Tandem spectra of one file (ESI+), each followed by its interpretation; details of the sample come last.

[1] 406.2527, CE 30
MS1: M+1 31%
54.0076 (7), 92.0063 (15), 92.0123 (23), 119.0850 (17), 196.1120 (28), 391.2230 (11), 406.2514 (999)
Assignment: Best ion formula, uncertain: C30H32N+. A better scan would help confirm this. Eluted at 22.5 min.

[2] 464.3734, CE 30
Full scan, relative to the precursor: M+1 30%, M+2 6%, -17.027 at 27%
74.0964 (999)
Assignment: Best ion formula, uncertain: C28H50NO4+. Estimated probability 0.78. Eluted at 22.5 min.

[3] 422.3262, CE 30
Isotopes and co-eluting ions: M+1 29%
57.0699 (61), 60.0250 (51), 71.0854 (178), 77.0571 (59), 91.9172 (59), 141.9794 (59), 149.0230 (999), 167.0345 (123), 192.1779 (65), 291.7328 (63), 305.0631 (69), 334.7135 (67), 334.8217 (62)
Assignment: Low-mass fragments fit 71.0854 C5H11+, 57.0699 C4H9+. Eluted at 22.5 min.

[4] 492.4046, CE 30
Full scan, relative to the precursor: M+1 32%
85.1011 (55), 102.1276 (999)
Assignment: Best ion formula, uncertain: C30H54NO4+. Estimated probability 0.81. Eluted at 22.5 min.

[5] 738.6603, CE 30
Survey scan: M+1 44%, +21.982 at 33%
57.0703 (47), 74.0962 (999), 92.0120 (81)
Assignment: Best ion formula, uncertain: C45H88NO6+. A better scan would help confirm this. Estimated probability 0.71. Eluted at 22.5 min.

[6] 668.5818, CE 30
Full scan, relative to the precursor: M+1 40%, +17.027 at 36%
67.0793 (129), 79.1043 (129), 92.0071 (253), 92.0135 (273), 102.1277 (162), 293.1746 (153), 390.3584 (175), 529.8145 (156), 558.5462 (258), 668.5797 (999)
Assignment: Best ion formula, uncertain: C40H78NO6+. A better scan would help confirm this. Estimated probability 0.84. Eluted at 22.5 min.

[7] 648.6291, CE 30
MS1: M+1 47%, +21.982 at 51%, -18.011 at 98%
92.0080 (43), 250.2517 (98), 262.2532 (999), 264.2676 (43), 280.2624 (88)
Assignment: A weak lead: Cer 42:2;O2, C42H81NO3, [M+H]+. Estimated probability 0.60. Eluted at 22.5 min.

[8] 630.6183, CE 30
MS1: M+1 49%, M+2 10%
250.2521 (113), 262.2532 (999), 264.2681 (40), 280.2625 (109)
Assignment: Peaks explained: 262.2532 C18H32N+, 250.2521 C17H32N+. A weak lead: Cer 42:2;O2, C42H81NO3, [M+H-H2O]+. Estimated probability 0.64. Eluted at 22.5 min.

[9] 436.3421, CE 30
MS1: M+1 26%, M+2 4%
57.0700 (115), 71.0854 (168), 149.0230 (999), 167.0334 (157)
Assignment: Fragment formulas: 149.0230 C8H5O3+, 71.0854 C5H11+. C26H46NO4+; most likely C26H42O4 as [M+NH4]+. No structure assigned. Likely class: Benzene and substituted derivatives. Estimated probability 0.93. Eluted at 22.5 min.
Ranked candidates for C26H42O4 [M+NH4]+: Dinonyl phthalate, CCCCCCCCCOC(=O)c1ccccc1C(=O)OCCCCCCCCC 0.11; Octyl decyl phthalate, CCCCCCCCCCOC(=O)c1ccccc1C(=O)OCCCCCCCC 0.05; 1-O-heptyl 2-O-undecyl benzene-1,2-dicarboxylate, CCCCCCCCCCCOC(=O)c1ccccc1C(=O)OCCCCCCC 0.04; bis(2-ethylheptyl) benzene-1,2-dicarboxylate, CCCCCC(CC)COC(=O)c1ccccc1C(=O)OCC(CC)CCCCC 0.03; none of these 0.77

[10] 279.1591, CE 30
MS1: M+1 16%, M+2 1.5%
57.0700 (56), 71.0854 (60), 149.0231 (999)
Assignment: Peaks explained: 149.0231 C8H5O3+, 71.0854 C5H11+, 57.0700 C4H9+. Tentatively MEHP, CCCCC(CC)COC(=O)c1ccccc1C(=O)O (C16H22O4, [M+H]+). Estimated probability 0.67. Eluted at 22.5 min.
Ranked candidates for C16H22O4 [M+H]+: MEHP, CCCCC(CC)COC(=O)c1ccccc1C(=O)O 0.67; Octyl hydrogen phthalate, CCCCCCCCOC(=O)c1ccccc1C(=O)O 0.04; none of these 0.29

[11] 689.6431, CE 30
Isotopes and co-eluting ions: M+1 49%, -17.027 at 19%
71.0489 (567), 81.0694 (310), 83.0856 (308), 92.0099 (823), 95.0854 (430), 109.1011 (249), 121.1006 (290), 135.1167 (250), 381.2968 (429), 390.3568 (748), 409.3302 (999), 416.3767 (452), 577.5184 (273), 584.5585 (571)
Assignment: Low-mass fragments fit 95.0854 C7H11+, 81.0694 C6H9+, 71.0489 C4H7O+. Eluted at 22.5 min.

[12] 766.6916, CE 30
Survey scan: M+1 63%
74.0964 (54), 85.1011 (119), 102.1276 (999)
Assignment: Low-mass fragments fit 102.1276 C6H16N+, 85.1011 C6H13+, 74.0964 C4H12N+. Eluted at 22.5 min.

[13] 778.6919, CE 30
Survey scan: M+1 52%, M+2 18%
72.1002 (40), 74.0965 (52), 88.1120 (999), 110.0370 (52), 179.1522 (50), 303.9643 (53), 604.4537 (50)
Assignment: Best ion formula, uncertain: C48H92NO6+. A better scan would help confirm this. Estimated probability 0.76. Eluted at 22.5 min.

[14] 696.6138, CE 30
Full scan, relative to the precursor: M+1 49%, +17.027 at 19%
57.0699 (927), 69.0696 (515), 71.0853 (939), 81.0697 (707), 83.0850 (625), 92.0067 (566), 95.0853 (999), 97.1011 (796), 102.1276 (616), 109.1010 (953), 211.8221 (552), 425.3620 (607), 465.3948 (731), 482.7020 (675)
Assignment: Main product ions: 109.1010 C8H13+, 95.0853 C7H11+. Best ion formula, uncertain: C42H82NO6+. Estimated probability 0.87. Eluted at 22.5 min.

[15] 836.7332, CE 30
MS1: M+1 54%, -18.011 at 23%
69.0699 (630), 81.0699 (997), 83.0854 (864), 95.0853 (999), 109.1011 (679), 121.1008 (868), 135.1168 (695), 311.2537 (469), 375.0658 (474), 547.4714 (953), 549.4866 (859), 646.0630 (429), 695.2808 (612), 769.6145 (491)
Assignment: Best ion formula, uncertain: C51H98NO7+. Eluted at 22.6 min.

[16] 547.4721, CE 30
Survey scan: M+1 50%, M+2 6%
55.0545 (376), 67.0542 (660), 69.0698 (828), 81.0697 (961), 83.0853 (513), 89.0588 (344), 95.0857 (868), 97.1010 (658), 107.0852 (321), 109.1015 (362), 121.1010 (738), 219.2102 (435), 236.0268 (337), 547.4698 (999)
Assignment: Best ion formula, uncertain: C35H63O4+. Estimated probability 0.61. Eluted at 22.6 min.

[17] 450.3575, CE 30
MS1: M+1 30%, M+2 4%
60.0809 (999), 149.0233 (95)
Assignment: Ion formula C27H48NO4+; adduct and structure open. A better scan would help confirm this. Estimated probability 0.95. Eluted at 22.6 min.

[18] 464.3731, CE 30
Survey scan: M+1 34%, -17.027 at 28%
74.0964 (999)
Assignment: Best ion formula, uncertain: C28H50NO4+. Estimated probability 0.78. Eluted at 22.6 min.

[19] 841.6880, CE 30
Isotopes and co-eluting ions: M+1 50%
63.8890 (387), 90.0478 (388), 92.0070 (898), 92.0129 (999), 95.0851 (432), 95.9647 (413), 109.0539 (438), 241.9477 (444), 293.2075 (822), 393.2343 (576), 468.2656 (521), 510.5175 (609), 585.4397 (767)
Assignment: Best ion formula, uncertain: C51H94NaO7+. This ion alone may not settle the call. Eluted at 22.6 min.

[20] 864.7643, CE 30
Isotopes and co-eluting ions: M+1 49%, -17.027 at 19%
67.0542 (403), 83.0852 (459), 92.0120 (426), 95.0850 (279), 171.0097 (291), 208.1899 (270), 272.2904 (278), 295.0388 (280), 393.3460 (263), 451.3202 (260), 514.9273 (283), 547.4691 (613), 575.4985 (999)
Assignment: Best ion formula, uncertain: C53H102NO7+. A better scan would help confirm this. Eluted at 22.6 min.

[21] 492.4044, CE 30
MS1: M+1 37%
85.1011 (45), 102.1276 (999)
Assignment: Best ion formula, uncertain: C30H54NO4+. Estimated probability 0.81. Eluted at 22.6 min.

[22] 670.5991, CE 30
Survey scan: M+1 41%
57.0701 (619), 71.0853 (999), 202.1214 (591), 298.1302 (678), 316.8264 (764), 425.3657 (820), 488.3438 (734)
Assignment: Ion formula C40H80NO6+; adduct and structure open. A better scan would help confirm this. Eluted at 22.6 min.

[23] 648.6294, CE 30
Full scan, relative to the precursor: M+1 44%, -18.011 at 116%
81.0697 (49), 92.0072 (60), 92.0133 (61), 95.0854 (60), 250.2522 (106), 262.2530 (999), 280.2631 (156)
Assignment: Peaks explained: 280.2631 C18H34NO+, 262.2530 C18H32N+, 250.2522 C17H32N+. A weak lead: Cer 42:2;O2, C42H81NO3, [M+H]+. Estimated probability 0.60. Eluted at 22.6 min.

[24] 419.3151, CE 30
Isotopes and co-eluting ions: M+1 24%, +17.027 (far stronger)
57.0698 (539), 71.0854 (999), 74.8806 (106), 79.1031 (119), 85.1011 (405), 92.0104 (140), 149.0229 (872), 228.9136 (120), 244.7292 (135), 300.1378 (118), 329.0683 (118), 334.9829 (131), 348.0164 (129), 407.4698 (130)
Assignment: C26H43O4+; most likely C26H42O4 as [M+H]+. No structure assigned. Likely class: Benzene and substituted derivatives. Estimated probability 0.94. Eluted at 22.6 min.
Ranked candidates for C26H42O4 [M+H]+: Diisononyl phthalate, CC(C)CCCCCCOC(=O)c1ccccc1C(=O)OCCCCCCC(C)C 0.30; Bis(3,5,5-trimethylhexyl) phthalate, CC(CCOC(=O)c1ccccc1C(=O)OCCC(C)CC(C)(C)C)CC(C)(C)C 0.05; bis(2,4-dimethylheptyl) benzene-1,2-dicarboxylate, CCCC(C)CC(C)COC(=O)c1ccccc1C(=O)OCC(C)CC(C)CCC 0.03; none of these 0.62

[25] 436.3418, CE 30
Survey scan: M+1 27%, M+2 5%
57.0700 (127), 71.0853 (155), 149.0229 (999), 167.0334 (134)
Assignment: C26H46NO4+; most likely C26H42O4 as [M+NH4]+. No structure assigned. Estimated probability 0.92. Eluted at 22.6 min.
Ranked candidates for C26H42O4 [M+NH4]+: Dinonyl phthalate, CCCCCCCCCOC(=O)c1ccccc1C(=O)OCCCCCCCCC 0.11; Octyl decyl phthalate, CCCCCCCCCCOC(=O)c1ccccc1C(=O)OCCCCCCCC 0.05; 1-O-heptyl 2-O-undecyl benzene-1,2-dicarboxylate, CCCCCCCCCCCOC(=O)c1ccccc1C(=O)OCCCCCCC 0.04; bis(2-ethylheptyl) benzene-1,2-dicarboxylate, CCCCCC(CC)COC(=O)c1ccccc1C(=O)OCC(CC)CCCCC 0.03; none of these 0.77

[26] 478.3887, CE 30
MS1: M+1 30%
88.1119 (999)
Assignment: Best ion formula, uncertain: C29H52NO4+. Estimated probability 0.81. Eluted at 22.6 min.

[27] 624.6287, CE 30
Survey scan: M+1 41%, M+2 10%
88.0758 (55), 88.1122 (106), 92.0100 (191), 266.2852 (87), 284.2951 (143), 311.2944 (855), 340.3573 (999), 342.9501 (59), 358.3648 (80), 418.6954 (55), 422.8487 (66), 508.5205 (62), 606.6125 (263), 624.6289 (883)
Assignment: Tentatively 2-[2-hydroxyethyl(octadecyl)amino]ethyl octadecanoate, CCCCCCCCCCCCCCCCCCN(CCO)CCOC(=O)CCCCCCCCCCCCCCCCC or a related isomer (C40H81NO3, [M+H]+). Likely class: Fatty Acyls. A better scan would help confirm this. Estimated probability 0.65. Eluted at 22.6 min.
Ranked candidates for C40H81NO3 [M+H]+: 2-[2-hydroxyethyl(octadecyl)amino]ethyl octadecanoate, CCCCCCCCCCCCCCCCCCN(CCO)CCOC(=O)CCCCCCCCCCCCCCCCC 0.65; none of these 0.35

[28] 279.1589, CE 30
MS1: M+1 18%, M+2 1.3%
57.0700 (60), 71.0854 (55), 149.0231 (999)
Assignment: Tentatively MEHP, CCCCC(CC)COC(=O)c1ccccc1C(=O)O (C16H22O4, [M+H]+). Estimated probability 0.66. Eluted at 22.6 min.
Ranked candidates for C16H22O4 [M+H]+: MEHP, CCCCC(CC)COC(=O)c1ccccc1C(=O)O 0.66; Octyl hydrogen phthalate, CCCCCCCCOC(=O)c1ccccc1C(=O)O 0.04; none of these 0.30

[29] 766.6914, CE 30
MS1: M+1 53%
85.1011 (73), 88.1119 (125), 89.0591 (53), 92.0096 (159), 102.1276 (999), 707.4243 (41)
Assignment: Low-mass fragments fit 102.1276 C6H16N+, 88.1119 C5H14N+, 85.1011 C6H13+. Eluted at 22.7 min.

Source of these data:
Sample origin: Mus musculus
Acquired on: Thermo Q Exactive Orbitrap
Dose: 100 uM
Strain: 3T3-L1
Time: 96 h
Genotype: Bckdha knockout
Treatment: iso-FA 16:0[D7] tracer
Cobalamin: 500 nM
Material: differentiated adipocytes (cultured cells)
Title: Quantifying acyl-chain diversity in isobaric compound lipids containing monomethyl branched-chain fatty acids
